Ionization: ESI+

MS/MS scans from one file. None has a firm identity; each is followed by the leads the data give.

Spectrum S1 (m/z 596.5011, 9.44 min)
556.508 332 C37H66NO2+ (loss of HNaO)
557.512 147
558.515 31
590.514 61
591.518 26
596.501 999 precursor
Best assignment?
Likely the lipid Cer 37:4;O2 (C37H67NO3, [M+Na]+).

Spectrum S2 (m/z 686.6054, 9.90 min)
602.551 999 C39H72NO3+ (loss of C3H9NaO)
603.554 433
604.557 95
605.560 15
618.545 33
619.549 14
624.532 604
625.536 249
626.539 55
664.624 206
665.627 95
666.630 23
686.605 231 precursor
Identity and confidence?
Likely the lipid Cer 42:2;O3 (C42H81NO4, [M+Na]+). Another ion of the same compound would help confirm this.

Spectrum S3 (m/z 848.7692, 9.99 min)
549.488 999 C35H65O4+
603.535 446 C39H71O4+
848.771 710 precursor
Identity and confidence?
Likely formula C53H98O6 ([M+NH4]+, ion C53H102NO6+). This scan alone may not settle the call.
